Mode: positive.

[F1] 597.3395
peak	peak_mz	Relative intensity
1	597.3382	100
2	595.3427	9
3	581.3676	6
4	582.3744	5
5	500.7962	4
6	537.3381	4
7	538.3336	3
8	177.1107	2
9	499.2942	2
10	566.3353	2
The ion is C30H54KO9+. This ion alone may not settle the call. tR 830 s.

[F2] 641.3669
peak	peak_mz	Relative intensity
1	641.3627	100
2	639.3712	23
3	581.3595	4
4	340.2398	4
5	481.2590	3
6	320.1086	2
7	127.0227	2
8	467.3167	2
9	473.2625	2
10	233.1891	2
The ion is C32H58KO10+. This ion alone may not settle the call. tR 830 s.

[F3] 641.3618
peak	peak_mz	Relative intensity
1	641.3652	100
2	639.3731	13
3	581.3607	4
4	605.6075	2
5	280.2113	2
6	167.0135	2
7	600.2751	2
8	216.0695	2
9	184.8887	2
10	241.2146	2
The ion is C32H58KO10+. This ion alone may not settle the call. tR 831 s.

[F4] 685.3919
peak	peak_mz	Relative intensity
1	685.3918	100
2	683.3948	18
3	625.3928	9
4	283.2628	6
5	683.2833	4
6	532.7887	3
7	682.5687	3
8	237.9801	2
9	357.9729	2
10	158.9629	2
The ion is C34H62KO11+. This ion alone may not settle the call. tR 832 s.

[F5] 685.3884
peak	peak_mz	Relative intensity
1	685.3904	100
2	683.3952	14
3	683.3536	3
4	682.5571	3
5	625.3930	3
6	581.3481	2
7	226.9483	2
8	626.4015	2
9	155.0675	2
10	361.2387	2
The ion is C34H62KO11+. This ion alone may not settle the call. tR 833 s.

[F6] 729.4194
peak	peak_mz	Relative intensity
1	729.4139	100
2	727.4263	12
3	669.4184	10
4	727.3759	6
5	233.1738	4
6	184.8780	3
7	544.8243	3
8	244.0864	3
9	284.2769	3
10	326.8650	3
The ion is C36H66KO12+. This ion alone may not settle the call. tR 833 s.

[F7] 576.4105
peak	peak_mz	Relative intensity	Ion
1	576.4099	100	C30H58NO9+ precursor
2	559.3823	28	C30H55O9+
3	277.2149	12	C18H29O2+ (piece *CCOCCOc1ccc(C(C)(C)CC(C)(C)C)cc1)
4	233.1889	11
5	133.0822	10
6	89.0552	8
7	121.0614	6
8	560.3896	6
9	165.0878	4
10	177.1106	4
[M+NH4]+ of C30H54O9, probably Anapoe-X-114, CC(C)(C)CC(C)(C)c1ccc(OCCOCCOCCOCCOCCOCCOCCOCCO)cc1. Class: Benzene and substituted derivatives. tR 833 s.
Candidates for C30H54O9 [M+NH4]+, with the chance of each: Anapoe-X-114, CC(C)(C)CC(C)(C)c1ccc(OCCOCCOCCOCCOCCOCCOCCOCCO)cc1 0.75 | CCCCCCCCc1ccc(OCCOCCOCCOCCOCCOCCOCCOCCO)cc1 0.04 | something else 0.21

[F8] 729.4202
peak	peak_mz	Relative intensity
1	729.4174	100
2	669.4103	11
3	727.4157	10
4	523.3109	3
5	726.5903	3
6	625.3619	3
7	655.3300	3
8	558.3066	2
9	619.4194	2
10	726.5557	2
The ion is C36H66KO12+. This ion alone may not settle the call. tR 834 s.

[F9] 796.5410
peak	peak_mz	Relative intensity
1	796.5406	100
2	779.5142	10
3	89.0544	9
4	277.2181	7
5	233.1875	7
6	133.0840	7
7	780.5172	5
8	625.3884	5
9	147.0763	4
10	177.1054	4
Tentative composition C40H78NO14+. A better scan would help confirm this. tR 836 s.

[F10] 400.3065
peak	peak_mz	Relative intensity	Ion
1	271.1526	100	C14H23O5+
2	383.2778	71	C22H39O5+
3	400.3065	26	C22H42NO5+ precursor
4	384.2805	20
5	272.1583	20
6	121.0624	18
7	133.0827	14
8	165.0881	14
9	209.1125	12
10	89.0538	7
Tentatively Triton X-45(n=4), CC(C)(C)CC(C)(C)c1ccc(OCCOCCOCCOCCO)cc1 (C22H38O5, [M+NH4]+). Class: Benzene and substituted derivatives. A better scan would help confirm this. tR 836 s.
Candidates for C22H38O5 [M+NH4]+, with the chance of each: Triton X-45(n=4), CC(C)(C)CC(C)(C)c1ccc(OCCOCCOCCOCCO)cc1 0.52 | something else 0.48

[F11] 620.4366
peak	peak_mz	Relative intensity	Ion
1	620.4362	100	C32H62NO10+ precursor
2	603.4089	20	C32H59O10+
3	133.0833	6
4	604.4119	6
5	233.1882	5
6	89.0545	5
7	277.2163	5	C18H29O2+
8	177.1096	3
9	165.0885	2
10	121.0622	2
Tentatively Igepal CA, CC(C)(C)CC(C)(C)c1ccc(OCCOCCOCCOCCOCCOCCOCCOCCOCCO)cc1 (C32H58O10, [M+NH4]+). Class: Benzene and substituted derivatives. tR 837 s.
Candidates for C32H58O10 [M+NH4]+, with the chance of each: Igepal CA, CC(C)(C)CC(C)(C)c1ccc(OCCOCCOCCOCCOCCOCCOCCOCCOCCO)cc1 0.60 | CCCCCCCCc1ccc(OCCOCCOCCOCCOCCOCCOCCOCCOCCO)cc1 0.13 | something else 0.27

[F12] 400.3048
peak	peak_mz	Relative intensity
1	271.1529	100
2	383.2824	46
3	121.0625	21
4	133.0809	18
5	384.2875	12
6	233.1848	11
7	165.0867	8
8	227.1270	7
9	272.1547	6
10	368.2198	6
The ion is C22H42NO5+. A better scan would help confirm this. tR 837 s.

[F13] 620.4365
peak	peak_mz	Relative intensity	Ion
1	620.4358	100	C32H62NO10+ precursor
2	603.4083	17	C32H59O10+
3	233.1879	6
4	277.2155	6	C18H29O2+
5	133.0828	6
6	604.4128	6
7	89.0548	5
8	177.1095	3
9	165.0880	2
10	491.2828	2	C24H43O10+
Tentatively Igepal CA, CC(C)(C)CC(C)(C)c1ccc(OCCOCCOCCOCCOCCOCCOCCOCCOCCO)cc1 (C32H58O10, [M+NH4]+). Class: Benzene and substituted derivatives. tR 838 s.
Candidates for C32H58O10 [M+NH4]+, with the chance of each: Igepal CA, CC(C)(C)CC(C)(C)c1ccc(OCCOCCOCCOCCOCCOCCOCCOCCOCCO)cc1 0.60 | CCCCCCCCc1ccc(OCCOCCOCCOCCOCCOCCOCCOCCOCCO)cc1 0.13 | something else 0.27

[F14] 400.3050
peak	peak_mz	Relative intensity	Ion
1	271.1539	100	C14H23O5+
2	383.2792	40	C22H39O5+
3	384.2835	28
4	165.0885	22
5	272.1516	21
6	121.0598	17
7	233.1872	15
8	133.0876	7
9	91.0495	6
10	177.1122	6
The ion is C22H42NO5+. A better scan would help confirm this. tR 839 s.

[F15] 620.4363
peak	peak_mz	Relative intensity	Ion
1	620.4370	100	C32H62NO10+ precursor
2	603.4094	19	C32H59O10+
3	604.4136	6
4	233.1886	6
5	277.2160	5	C18H29O2+
6	133.0821	5
7	89.0555	4
8	177.1105	3
9	121.0618	2
10	491.2875	2	C24H43O10+
Tentatively Igepal CA, CC(C)(C)CC(C)(C)c1ccc(OCCOCCOCCOCCOCCOCCOCCOCCOCCO)cc1 (C32H58O10, [M+NH4]+). Class: Benzene and substituted derivatives. tR 839 s.
Candidates for C32H58O10 [M+NH4]+, with the chance of each: Igepal CA, CC(C)(C)CC(C)(C)c1ccc(OCCOCCOCCOCCOCCOCCOCCOCCOCCO)cc1 0.60 | CCCCCCCCc1ccc(OCCOCCOCCOCCOCCOCCOCCOCCOCCO)cc1 0.13 | something else 0.27

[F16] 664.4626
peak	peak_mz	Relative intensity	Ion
1	664.4623	100	C34H66NO11+ precursor
2	647.4353	19	C34H63O11+
3	277.2162	14	C18H29O2+
4	233.1894	14
5	133.0830	13
6	89.0550	8
7	177.1107	5
8	648.4371	5
9	147.0772	4
10	87.0387	3
Tentatively Oxtoxynol-10, CC(C)(C)CC(C)(C)c1ccc(OCCOCCOCCOCCOCCOCCOCCOCCOCCOCCO)cc1 (C34H62O11, [M+NH4]+). Class: Benzene and substituted derivatives. tR 839 s.
Candidates for C34H62O11 [M+NH4]+, with the chance of each: Oxtoxynol-10, CC(C)(C)CC(C)(C)c1ccc(OCCOCCOCCOCCOCCOCCOCCOCCOCCOCCO)cc1 0.59 | CCCCCCCCc1ccc(OCCOCCOCCOCCOCCOCCOCCOCCOCCOCCO)cc1 0.10 | CCCCCC(C)(C)c1ccc(OCCOCCOCCOCCOCCOCCOCCOCCOCCOCCO)cc1 0.04 | something else 0.27

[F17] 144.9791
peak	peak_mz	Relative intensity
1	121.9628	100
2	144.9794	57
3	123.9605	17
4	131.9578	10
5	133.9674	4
Likely inorganic or metal-containing ion. A better scan would help confirm this. tR 841 s.

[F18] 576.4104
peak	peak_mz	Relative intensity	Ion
1	576.4101	100	C30H58NO9+ precursor
2	559.3836	31	C30H55O9+
3	277.2159	10	C18H29O2+ (piece *CCOCCOc1ccc(C(C)(C)CC(C)(C)C)cc1)
4	560.3884	8
5	133.0837	8
6	233.1889	6
7	89.0551	5
8	165.0887	3
9	447.2581	3	C22H39O9+ (piece *c1ccc(OCCOCCOCCOCCOCCOCCOCCOCCO)cc1)
10	177.1094	2
[M+NH4]+ of C30H54O9, probably Anapoe-X-114, CC(C)(C)CC(C)(C)c1ccc(OCCOCCOCCOCCOCCOCCOCCOCCO)cc1. Class: Benzene and substituted derivatives. tR 841 s.
Candidates for C30H54O9 [M+NH4]+, with the chance of each: Anapoe-X-114, CC(C)(C)CC(C)(C)c1ccc(OCCOCCOCCOCCOCCOCCOCCOCCO)cc1 0.75 | CCCCCCCCc1ccc(OCCOCCOCCOCCOCCOCCOCCOCCO)cc1 0.04 | something else 0.21

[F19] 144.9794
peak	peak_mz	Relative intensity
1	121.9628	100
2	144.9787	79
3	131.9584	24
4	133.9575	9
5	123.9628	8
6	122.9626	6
Likely inorganic or metal-containing ion. A better scan would help confirm this. tR 842 s.

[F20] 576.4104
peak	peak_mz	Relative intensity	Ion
1	576.4102	100	C30H58NO9+ precursor
2	559.3843	27	C30H55O9+
3	277.2165	7	C18H29O2+ (piece *CCOCCOc1ccc(C(C)(C)CC(C)(C)C)cc1)
4	133.0837	6
5	560.3872	6
6	89.0555	5
7	233.1881	5
8	177.1099	4
9	447.2585	4	C22H39O9+ (piece *c1ccc(OCCOCCOCCOCCOCCOCCOCCOCCO)cc1)
10	165.0893	3
[M+NH4]+ of C30H54O9, probably Anapoe-X-114, CC(C)(C)CC(C)(C)c1ccc(OCCOCCOCCOCCOCCOCCOCCOCCO)cc1. Class: Benzene and substituted derivatives. tR 843 s.
Candidates for C30H54O9 [M+NH4]+, with the chance of each: Anapoe-X-114, CC(C)(C)CC(C)(C)c1ccc(OCCOCCOCCOCCOCCOCCOCCOCCO)cc1 0.75 | CCCCCCCCc1ccc(OCCOCCOCCOCCOCCOCCOCCOCCO)cc1 0.04 | something else 0.21

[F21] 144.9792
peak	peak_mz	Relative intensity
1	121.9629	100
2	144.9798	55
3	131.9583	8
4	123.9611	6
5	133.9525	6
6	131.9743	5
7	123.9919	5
Likely inorganic or metal-containing ion. A better scan would help confirm this. tR 843 s.

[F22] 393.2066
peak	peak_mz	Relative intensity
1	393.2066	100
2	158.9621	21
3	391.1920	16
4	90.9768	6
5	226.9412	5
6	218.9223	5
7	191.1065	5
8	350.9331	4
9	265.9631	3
Tentative composition C16H34NaO9+. This ion alone may not settle the call. tR 846 s.

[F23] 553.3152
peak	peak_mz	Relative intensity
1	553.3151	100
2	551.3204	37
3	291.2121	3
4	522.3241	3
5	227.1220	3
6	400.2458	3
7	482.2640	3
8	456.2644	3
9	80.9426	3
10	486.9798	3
The ion is C28H50KO8+. This ion alone may not settle the call. tR 846 s.

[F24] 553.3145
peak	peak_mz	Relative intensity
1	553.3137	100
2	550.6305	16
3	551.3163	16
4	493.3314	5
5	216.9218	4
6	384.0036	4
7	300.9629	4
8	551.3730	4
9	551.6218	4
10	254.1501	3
Tentative composition C28H50KO8+. This ion alone may not settle the call. tR 847 s.

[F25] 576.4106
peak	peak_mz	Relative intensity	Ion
1	576.4101	100	C30H58NO9+ precursor
2	559.3842	31	C30H55O9+
3	233.1885	15
4	277.2151	14	C18H29O2+ (piece *CCOCCOc1ccc(C(C)(C)CC(C)(C)C)cc1)
5	89.0555	13
6	133.0827	12
7	560.3886	8
8	177.1118	7
9	121.0611	5
10	165.0896	5
[M+NH4]+ of C30H54O9, probably Anapoe-X-114, CC(C)(C)CC(C)(C)c1ccc(OCCOCCOCCOCCOCCOCCOCCOCCO)cc1. Class: Benzene and substituted derivatives. tR 847 s.
Candidates for C30H54O9 [M+NH4]+, with the chance of each: Anapoe-X-114, CC(C)(C)CC(C)(C)c1ccc(OCCOCCOCCOCCOCCOCCOCCOCCO)cc1 0.75 | CCCCCCCCc1ccc(OCCOCCOCCOCCOCCOCCOCCOCCO)cc1 0.04 | something else 0.21

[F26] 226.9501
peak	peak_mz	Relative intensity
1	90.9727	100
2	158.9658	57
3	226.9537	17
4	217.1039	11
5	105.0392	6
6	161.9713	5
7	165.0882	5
Likely inorganic or metal-containing ion. tR 848 s.

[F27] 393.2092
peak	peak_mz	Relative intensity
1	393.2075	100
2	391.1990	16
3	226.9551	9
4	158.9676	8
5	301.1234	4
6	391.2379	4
Tentative composition C16H34NaO9+. This ion alone may not settle the call. tR 848 s.

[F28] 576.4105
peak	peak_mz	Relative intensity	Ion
1	576.4101	100	C30H58NO9+ precursor
2	559.3824	29	C30H55O9+
3	133.0832	15
4	233.1900	15
5	277.2168	14	C18H29O2+ (piece *CCOCCOc1ccc(C(C)(C)CC(C)(C)C)cc1)
6	89.0549	12
7	121.0607	6
8	560.3875	6
9	177.1112	6
10	165.0884	5
[M+NH4]+ of C30H54O9, probably Anapoe-X-114, CC(C)(C)CC(C)(C)c1ccc(OCCOCCOCCOCCOCCOCCOCCOCCO)cc1. Class: Benzene and substituted derivatives. tR 848 s.
Candidates for C30H54O9 [M+NH4]+, with the chance of each: Anapoe-X-114, CC(C)(C)CC(C)(C)c1ccc(OCCOCCOCCOCCOCCOCCOCCOCCO)cc1 0.75 | CCCCCCCCc1ccc(OCCOCCOCCOCCOCCOCCOCCOCCO)cc1 0.04 | something else 0.21

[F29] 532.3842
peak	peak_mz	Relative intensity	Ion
1	532.3849	100	C28H54NO8+ precursor
2	515.3586	48	C28H51O8+
3	516.3623	12
4	403.2325	9	C20H35O8+ (piece *c1ccc(OCCOCCOCCOCCOCCOCCOCCO)cc1)
5	233.1904	9
6	277.2160	8	C18H29O2+ (piece *CCOCCOc1ccc(C(C)(C)CC(C)(C)C)cc1)
7	133.0827	7
8	89.0558	6
9	165.0879	4
10	177.1105	4
[M+NH4]+ of C28H50O8, probably CC(C)(C)CC(C)(C)c1ccc(OCCOCCOCCOCCOCCOCCOCCO)cc1. Class: Benzene and substituted derivatives. tR 849 s.
Candidates for C28H50O8 [M+NH4]+, with the chance of each: CC(C)(C)CC(C)(C)c1ccc(OCCOCCOCCOCCOCCOCCOCCO)cc1 0.76 | CCCCCC(C)(C)c1ccc(OCCOCCOCCOCCOCCOCCOCCO)cc1 0.04 | something else 0.20

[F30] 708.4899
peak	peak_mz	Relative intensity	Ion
1	708.4899	100	C36H70NO12+ precursor
2	233.1907	23
3	133.0829	19
4	277.2152	17	C18H29O2+
5	89.0551	15
6	691.4623	13	C36H67O12+
7	165.0884	8
8	692.4686	6
9	121.0592	5
10	177.1091	4
Likely formula C36H66O12 ([M+NH4]+, ion C36H70NO12+). Class: Benzene and substituted derivatives. A better scan would help confirm this. tR 849 s.
Candidates for C36H66O12 [M+NH4]+, with the chance of each: Octoxynol-11, CC(C)(C)CC(C)(C)c1ccc(OCCOCCOCCOCCOCCOCCOCCOCCOCCOCCOCCO)cc1 0.39 | CCCCCCCCc1ccc(OCCOCCOCCOCCOCCOCCOCCOCCOCCOCCOCCO)cc1 0.12 | something else 0.49

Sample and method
Organism or sample type: Citrus sinensis
Mass spectrometer: maXis 4G
This injection: material: leaf; extract: ethanol (100%)
Data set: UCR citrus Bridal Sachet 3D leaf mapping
